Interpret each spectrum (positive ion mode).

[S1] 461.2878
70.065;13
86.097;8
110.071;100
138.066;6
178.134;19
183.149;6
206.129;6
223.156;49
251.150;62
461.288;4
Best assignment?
Fragments with one fitting formula: 138.066 C6H8N3O+, 110.071 C5H8N3+, 86.097 C5H12N+, 70.065 C4H8N+. Ranked ion formulas (unconfirmed): C23H37N6O4+ 0.26. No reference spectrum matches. Eluted at 5.1 min.

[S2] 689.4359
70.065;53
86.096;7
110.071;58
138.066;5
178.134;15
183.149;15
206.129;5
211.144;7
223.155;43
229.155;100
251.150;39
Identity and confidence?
[M+H]+ of C34H56N8O7; a weak lead is CC(C)CC(NC(=O)C1CCCN1C(=O)C(CC(C)C)NC(=O)C1CCCN1C(=O)C(CC(C)C)NC(=O)C(N)Cc1cnc[nH]1)C(=O)O or something close to it. Eluted at 5.1 min.
Assigned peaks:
- 70.065 = C4H8N+
- 86.096 = C5H12N+
- 110.071 = C5H8N3+
- 138.066 = C6H8N3O+
- 178.134 = C10H16N3+
- 183.149 = C10H19N2O+
- 206.129 = C11H16N3O+
- 211.144 = C11H19N2O2+
- 223.155 = C11H19N4O+
- 229.155 = C11H21N2O3+
- 251.150 = C12H19N4O2+
Ranked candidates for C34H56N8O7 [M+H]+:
- 0.31 CC(C)CC(NC(=O)C1CCCN1C(=O)C(CC(C)C)NC(=O)C1CCCN1C(=O)C(CC(C)C)NC(=O)C(N)Cc1cnc[nH]1)C(=O)O
- 0.04 CC(C)CC(N)C(=O)NC(Cc1cnc[nH]1)C(=O)NC(CC(C)C)C(=O)N1CCCC1C(=O)NC(CC(C)C)C(=O)N1CCCC1C(=O)O
- 0.65 something else

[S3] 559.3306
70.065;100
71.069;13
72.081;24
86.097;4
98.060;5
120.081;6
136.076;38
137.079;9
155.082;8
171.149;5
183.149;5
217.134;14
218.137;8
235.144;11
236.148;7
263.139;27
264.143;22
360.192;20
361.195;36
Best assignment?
Tentative composition C29H44N5O6+. The selected precursor is its M+1 isotope peak. Eluted at 5.2 min.

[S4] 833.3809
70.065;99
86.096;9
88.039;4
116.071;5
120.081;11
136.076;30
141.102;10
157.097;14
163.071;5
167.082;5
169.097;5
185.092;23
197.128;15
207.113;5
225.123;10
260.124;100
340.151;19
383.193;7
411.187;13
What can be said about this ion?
Fragments with one fitting formula: 169.097 C8H13N2O2+, 167.082 C8H11N2O2+, 157.097 C7H13N2O2+, 141.102 C7H13N2O+, 136.076 C8H10NO+, 120.081 C8H10N+, 86.096 C5H12N+, 70.065 C4H8N+. Formula: undetermined. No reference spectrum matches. Eluted at 5.2 min.

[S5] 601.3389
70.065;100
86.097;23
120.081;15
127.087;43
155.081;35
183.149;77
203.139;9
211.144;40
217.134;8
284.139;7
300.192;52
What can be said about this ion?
Fragments with one fitting formula: 155.081 C7H11N2O2+, 127.087 C6H11N2O+, 120.081 C8H10N+, 86.097 C5H12N+, 70.065 C4H8N+. Ranked ion formulas (unconfirmed): C35H45N4O5+ 0.15. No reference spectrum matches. Eluted at 5.2 min.

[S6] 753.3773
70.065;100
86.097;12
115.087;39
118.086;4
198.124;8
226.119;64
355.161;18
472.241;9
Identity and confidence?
C33H53N8O12+; most likely C33H52N8O12 as [M+H]+. No structure assigned. Likely class: Polypeptides. Eluted at 5.2 min.
Assigned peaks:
- 70.065 = C4H8N+
- 86.097 = C5H12N+
- 115.087 = C5H11N2O+
- 118.086 = C5H12NO2+
- 198.124 = C9H16N3O2+
- 226.119 = C10H16N3O3+
Ranked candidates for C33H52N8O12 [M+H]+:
- 0.06 CC(C)CC(NC(=O)CNC(=O)C1CCC(=O)N1)C(=O)N1CCCC1C(=O)NC(CCC(N)=O)C(=O)NC(CCC(=O)O)C(=O)NC(C(=O)O)C(C)C (in silico)
- 0.04 CCC(C)C(NC(=O)CNC(=O)C1CCC(=O)N1)C(=O)N1CCCC1C(=O)NC(CCC(N)=O)C(=O)NC(CCC(=O)O)C(=O)NC(C(=O)O)C(C)C (in silico)
- 0.90 something else

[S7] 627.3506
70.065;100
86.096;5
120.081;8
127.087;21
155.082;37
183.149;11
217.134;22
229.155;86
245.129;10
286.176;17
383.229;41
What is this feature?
Likely Isoleucine, L-prolyl-phenylalanyl-prolylglycyl-prolyl-, CCC(C)C(NC(=O)C1CCCN1C(=O)CNC(=O)C1CCCN1C(=O)C(Cc1ccccc1)NC(=O)C1CCCN1)C(=O)O or a close isomer (C32H46N6O7, [M+H]+). Likely class: Polypeptides. Eluted at 5.2 min.
Assigned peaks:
- 70.065 = C4H8N+
- 86.096 = C5H12N+
- 120.081 = C8H10N+
- 127.087 = C6H11N2O+
- 155.082 = C7H11N2O2+
- 183.149 = C10H19N2O+
- 217.134 = C13H17N2O+
- 229.155 = C11H21N2O3+
- 245.129 = C14H17N2O2+
- 286.176 = C13H24N3O4+
- 383.229 = C18H31N4O5+
Ranked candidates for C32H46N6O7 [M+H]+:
- 0.74 Isoleucine, L-prolyl-phenylalanyl-prolylglycyl-prolyl-, CCC(C)C(NC(=O)C1CCCN1C(=O)CNC(=O)C1CCCN1C(=O)C(Cc1ccccc1)NC(=O)C1CCCN1)C(=O)O
- 0.26 something else

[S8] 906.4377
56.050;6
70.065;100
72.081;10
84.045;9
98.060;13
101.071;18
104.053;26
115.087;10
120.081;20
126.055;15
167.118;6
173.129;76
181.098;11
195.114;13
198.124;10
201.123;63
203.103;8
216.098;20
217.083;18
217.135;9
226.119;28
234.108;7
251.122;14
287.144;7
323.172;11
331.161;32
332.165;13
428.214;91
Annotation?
C41H64N9O12S+; most likely C41H63N9O12S as [M+H]+. No structure assigned. Eluted at 5.2 min.
Assigned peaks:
- 56.050 = C3H6N+
- 70.065 = C4H8N+
- 72.081 = C4H10N+
- 84.045 = C4H6NO+
- 98.060 = C5H8NO+
- 101.071 = C4H9N2O+
- 104.053 = C4H10NS+
- 115.087 = C5H11N2O+
- 120.081 = C8H10N+
- 126.055 = C6H8NO2+
- 167.118 = C9H15N2O+
- 173.129 = C8H17N2O2+
- 201.123 = C9H17N2O3+
- 234.108 = C8H16N3O5+
- 287.144 = C21H19O+
Ranked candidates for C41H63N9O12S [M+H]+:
- 0.17 CSCCC(NC(=O)C(NC(=O)C(N)C(C)O)C(C)C)C(=O)NC(Cc1ccccc1)C(=O)N1CCCC1C(=O)N1CCCC1C(=O)NC(CCC(N)=O)C(=O)NC(CO)C(=O)O (in silico)
- 0.83 something else

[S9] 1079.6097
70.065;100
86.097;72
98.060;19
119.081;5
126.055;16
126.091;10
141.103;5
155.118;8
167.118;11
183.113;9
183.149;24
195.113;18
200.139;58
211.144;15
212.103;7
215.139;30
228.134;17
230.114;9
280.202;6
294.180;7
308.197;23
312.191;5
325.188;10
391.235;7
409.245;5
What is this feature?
[M+H]+ of C49H82N12O15; a weak lead is CCC(C)C(NC(=O)C(N)CC(N)=O)C(=O)N1CCCC1C(=O)N1CCCC1C(=O)NC(CC(C)C)C(=O)NC(C(=O)NC(CCC(N)=O)C(=O)NC(C(=O)N1CCCC1C(=O)NC(C(=O)O)C(C)C)C(C)O)C(C)O or something close to it. Eluted at 5.2 min.
Assigned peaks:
- 70.065 = C4H8N+
- 86.097 = C5H12N+
- 98.060 = C5H8NO+
- 119.081 = C4H11N2O2+
- 126.055 = C6H8NO2+
- 126.091 = C7H12NO+
- 141.103 = C7H13N2O+
- 155.118 = C8H15N2O+
- 167.118 = C9H15N2O+
- 183.113 = C9H15N2O2+
- 183.149 = C10H19N2O+
- 195.113 = C10H15N2O2+
- 200.139 = C9H18N3O2+
- 211.144 = C11H19N2O2+
- 212.103 = C9H14N3O3+
- 215.139 = C10H19N2O3+
- 228.134 = C10H18N3O3+
- 230.114 = C9H16N3O4+
- 280.202 = C15H26N3O2+
- 308.197 = C16H26N3O3+
- 312.191 = C15H26N3O4+
Ranked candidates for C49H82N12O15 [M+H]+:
- 0.25 CCC(C)C(NC(=O)C(N)CC(N)=O)C(=O)N1CCCC1C(=O)N1CCCC1C(=O)NC(CC(C)C)C(=O)NC(C(=O)NC(CCC(N)=O)C(=O)NC(C(=O)N1CCCC1C(=O)NC(C(=O)O)C(C)C)C(C)O)C(C)O
- 0.75 something else

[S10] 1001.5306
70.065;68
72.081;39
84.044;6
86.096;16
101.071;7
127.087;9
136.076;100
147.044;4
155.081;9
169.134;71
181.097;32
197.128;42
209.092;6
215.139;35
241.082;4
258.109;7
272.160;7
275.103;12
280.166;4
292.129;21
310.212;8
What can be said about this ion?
Likely CC(C)CC(NC(=O)C(NC(=O)C1CCCN1C(=O)C(CCC(=O)O)NC(=O)C(CCC(N)=O)NC(=O)C(N)Cc1ccc(O)cc1)C(C)C)C(=O)NCC(=O)N1CCCC1C(=O)NC(C(=O)O)C(C)C or a close isomer (C47H72N10O14, [M+H]+). Likely class: Carboxylic acids and derivatives. Eluted at 5.2 min.
Assigned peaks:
- 70.065 = C4H8N+
- 72.081 = C4H10N+
- 84.044 = C4H6NO+
- 86.096 = C5H12N+
- 101.071 = C4H9N2O+
- 127.087 = C6H11N2O+
- 136.076 = C8H10NO+
- 147.044 = C9H7O2+
- 155.081 = C7H11N2O2+
- 169.134 = C9H17N2O+
- 181.097 = C9H13N2O2+
- 197.128 = C10H17N2O2+
- 209.092 = C10H13N2O3+
- 215.139 = C10H19N2O3+
- 241.082 = C10H13N2O5+
- 258.109 = C10H16N3O5+
- 272.160 = C12H22N3O4+
- 275.103 = C14H15N2O4+
- 280.166 = C14H22N3O3+
- 292.129 = C14H18N3O4+
- 310.212 = C16H28N3O3+
Ranked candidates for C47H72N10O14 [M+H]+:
- 0.74 CC(C)CC(NC(=O)C(NC(=O)C1CCCN1C(=O)C(CCC(=O)O)NC(=O)C(CCC(N)=O)NC(=O)C(N)Cc1ccc(O)cc1)C(C)C)C(=O)NCC(=O)N1CCCC1C(=O)NC(C(=O)O)C(C)C
- 0.26 something else

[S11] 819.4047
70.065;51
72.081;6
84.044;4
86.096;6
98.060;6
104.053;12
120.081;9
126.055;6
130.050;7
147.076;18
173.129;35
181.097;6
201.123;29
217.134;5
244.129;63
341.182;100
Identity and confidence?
Tentative composition C38H59N8O10S+. Eluted at 5.3 min.
Assigned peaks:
- 70.065 = C4H8N+
- 72.081 = C4H10N+
- 84.044 = C4H6NO+
- 86.096 = C5H12N+
- 98.060 = C5H8NO+
- 104.053 = C4H10NS+
- 120.081 = C8H10N+
- 126.055 = C6H8NO2+
- 130.050 = C5H8NO3+
- 147.076 = C5H11N2O3+
- 173.129 = C8H17N2O2+
- 201.123 = C9H17N2O3+
- 217.134 = C13H17N2O+
- 244.129 = C10H18N3O4+

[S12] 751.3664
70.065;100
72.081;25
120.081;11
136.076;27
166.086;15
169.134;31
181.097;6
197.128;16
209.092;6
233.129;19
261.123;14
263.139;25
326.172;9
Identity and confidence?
[M+H]+ of C38H50N6O10; a weak lead is CC(C)C(NC(=O)C1CCCN1C(=O)C(N)Cc1ccc(O)cc1)C(=O)NC(CCC(=O)O)C(=O)N1CCCC1C(=O)NC(Cc1ccccc1)C(=O)O or something close to it. Likely class: Carboxylic acids and derivatives. Eluted at 5.3 min.
Assigned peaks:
- 70.065 = C4H8N+
- 72.081 = C4H10N+
- 120.081 = C8H10N+
- 136.076 = C8H10NO+
- 166.086 = C9H12NO2+
- 169.134 = C9H17N2O+
- 181.097 = C9H13N2O2+
- 197.128 = C10H17N2O2+
- 209.092 = C10H13N2O3+
- 233.129 = C13H17N2O2+
- 261.123 = C14H17N2O3+
- 263.139 = C14H19N2O3+
- 326.172 = C15H24N3O5+
Ranked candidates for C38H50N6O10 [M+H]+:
- 0.63 CC(C)C(NC(=O)C1CCCN1C(=O)C(N)Cc1ccc(O)cc1)C(=O)NC(CCC(=O)O)C(=O)N1CCCC1C(=O)NC(Cc1ccccc1)C(=O)O
- 0.37 something else

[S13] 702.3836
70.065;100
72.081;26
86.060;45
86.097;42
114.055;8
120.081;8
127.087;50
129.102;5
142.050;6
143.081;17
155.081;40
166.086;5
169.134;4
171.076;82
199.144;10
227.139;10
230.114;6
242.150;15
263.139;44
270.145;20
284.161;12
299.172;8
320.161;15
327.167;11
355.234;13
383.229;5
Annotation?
Tentative composition C34H52N7O9+. Eluted at 5.3 min.
Assigned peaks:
- 70.065 = C4H8N+
- 72.081 = C4H10N+
- 86.060 = C4H8NO+
- 86.097 = C5H12N+
- 114.055 = C5H8NO2+
- 120.081 = C8H10N+
- 127.087 = C6H11N2O+
- 129.102 = C6H13N2O+
- 142.050 = C6H8NO3+
- 143.081 = C6H11N2O2+
- 155.081 = C7H11N2O2+
- 166.086 = C9H12NO2+
- 169.134 = C9H17N2O+
- 171.076 = C7H11N2O3+
- 199.144 = C10H19N2O2+
- 227.139 = C11H19N2O3+
- 230.114 = C9H16N3O4+
- 242.150 = C11H20N3O3+
- 263.139 = C14H19N2O3+
- 270.145 = C12H20N3O4+
- 299.172 = C13H23N4O4+
- 327.167 = C14H23N4O5+
- 355.234 = C17H31N4O4+

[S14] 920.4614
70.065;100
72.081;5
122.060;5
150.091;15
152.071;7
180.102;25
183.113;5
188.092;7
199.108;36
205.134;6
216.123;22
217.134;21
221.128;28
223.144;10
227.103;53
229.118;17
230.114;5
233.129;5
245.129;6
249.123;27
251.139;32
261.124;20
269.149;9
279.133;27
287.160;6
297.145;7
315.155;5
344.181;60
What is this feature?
Fragments with one fitting formula: 152.071 C8H10NO2+, 150.091 C9H12NO+, 70.065 C4H8N+. Formula: undetermined. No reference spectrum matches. Eluted at 5.3 min.

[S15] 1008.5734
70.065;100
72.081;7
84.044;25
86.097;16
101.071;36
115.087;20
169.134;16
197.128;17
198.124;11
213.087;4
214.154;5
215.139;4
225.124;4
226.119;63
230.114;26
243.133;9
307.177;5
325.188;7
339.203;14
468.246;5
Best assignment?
Tentative composition C46H78N11O14+. Eluted at 5.3 min.
Assigned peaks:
- 70.065 = C4H8N+
- 72.081 = C4H10N+
- 84.044 = C4H6NO+
- 86.097 = C5H12N+
- 101.071 = C4H9N2O+
- 115.087 = C5H11N2O+
- 169.134 = C9H17N2O+
- 197.128 = C10H17N2O2+
- 198.124 = C9H16N3O2+
- 213.087 = C9H13N2O4+
- 214.154 = C10H20N3O2+
- 215.139 = C10H19N2O3+
- 225.124 = C11H17N2O3+
- 226.119 = C10H16N3O3+
- 230.114 = C9H16N3O4+
- 307.177 = C15H23N4O3+

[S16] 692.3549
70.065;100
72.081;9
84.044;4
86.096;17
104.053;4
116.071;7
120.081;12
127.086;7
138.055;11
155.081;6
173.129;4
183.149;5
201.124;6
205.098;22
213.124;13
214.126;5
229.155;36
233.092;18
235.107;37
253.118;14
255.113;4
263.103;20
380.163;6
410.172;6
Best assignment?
Fragments with one fitting formula: 155.081 C7H11N2O2+, 138.055 C7H8NO2+, 127.086 C6H11N2O+, 120.081 C8H10N+, 116.071 C5H10NO2+, 86.096 C5H12N+, 72.081 C4H10N+, 70.065 C4H8N+. Ranked ion formulas (unconfirmed): C38H50N3O9+ 0.12. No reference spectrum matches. Eluted at 5.3 min.

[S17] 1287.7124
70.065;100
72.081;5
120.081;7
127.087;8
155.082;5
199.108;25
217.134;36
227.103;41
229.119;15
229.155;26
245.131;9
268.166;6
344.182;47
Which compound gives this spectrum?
Fragments with one fitting formula: 127.087 C6H11N2O+, 120.081 C8H10N+, 70.065 C4H8N+. Formula: undetermined. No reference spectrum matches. Eluted at 5.4 min.

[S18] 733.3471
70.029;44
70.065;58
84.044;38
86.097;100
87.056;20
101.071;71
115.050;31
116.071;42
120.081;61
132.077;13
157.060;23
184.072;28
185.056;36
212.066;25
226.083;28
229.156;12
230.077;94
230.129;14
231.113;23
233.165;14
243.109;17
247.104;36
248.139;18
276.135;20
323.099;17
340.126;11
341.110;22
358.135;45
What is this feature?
Fragments with one fitting formula: 157.060 C6H9N2O3+, 120.081 C8H10N+, 116.071 C5H10NO2+, 115.050 C4H7N2O2+, 101.071 C4H9N2O+, 87.056 C3H7N2O+, 86.097 C5H12N+, 84.044 C4H6NO+, 70.065 C4H8N+, 70.029 C3H4NO+. Formula: undetermined. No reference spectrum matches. Eluted at 5.4 min.

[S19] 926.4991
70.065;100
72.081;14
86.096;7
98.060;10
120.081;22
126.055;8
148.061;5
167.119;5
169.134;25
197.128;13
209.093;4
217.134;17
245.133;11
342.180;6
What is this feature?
[M+H]+ of C45H67N9O12; a weak lead is CCC(C)C(NC(=O)C(Cc1ccccc1)NC(=O)C1CCCN1C(=O)C1CCCN1C(=O)C(N)C(C)C)C(=O)NC(CCC(N)=O)C(=O)N1CCCC1C(=O)NC(CCC(=O)O)C(=O)O or something close to it. Eluted at 5.4 min.
Assigned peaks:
- 70.065 = C4H8N+
- 72.081 = C4H10N+
- 86.096 = C5H12N+
- 98.060 = C5H8NO+
- 120.081 = C8H10N+
- 126.055 = C6H8NO2+
- 167.119 = C9H15N2O+
- 169.134 = C9H17N2O+
- 197.128 = C10H17N2O2+
- 209.093 = C10H13N2O3+
- 217.134 = C13H17N2O+
- 245.133 = C19H17+
Ranked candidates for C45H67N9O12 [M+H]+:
- 0.15 CCC(C)C(NC(=O)C(Cc1ccccc1)NC(=O)C1CCCN1C(=O)C1CCCN1C(=O)C(N)C(C)C)C(=O)NC(CCC(N)=O)C(=O)N1CCCC1C(=O)NC(CCC(=O)O)C(=O)O
- 0.04 CC(C)CC(NC(=O)C(Cc1ccccc1)NC(=O)C1CCCN1C(=O)C1CCCN1C(=O)C(N)C(C)C)C(=O)NC(CCC(N)=O)C(=O)N1CCCC1C(=O)NC(CCC(=O)O)C(=O)O (in silico)
- 0.81 something else

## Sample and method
Source: Bacteroides thetaiotaomicron
Instrument: Q Exactive
Preparation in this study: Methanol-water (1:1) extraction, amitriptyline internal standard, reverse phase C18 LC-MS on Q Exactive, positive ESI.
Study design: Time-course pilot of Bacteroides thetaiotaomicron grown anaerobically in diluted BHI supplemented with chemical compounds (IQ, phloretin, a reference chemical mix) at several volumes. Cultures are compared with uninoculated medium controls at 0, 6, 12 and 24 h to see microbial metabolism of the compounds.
Run details: setting: anaerobic; extract: methanol-water (1:1); strain: VPI-5482; material: culture supernatant; medium: diluted BHI; time: 0 h; treatment: none (BHI only); dose: 100 uL; method: C18 reverse phase, positive ESI, Q Exactive
Dataset: Bacteroides thetaiotaomicron
Accession: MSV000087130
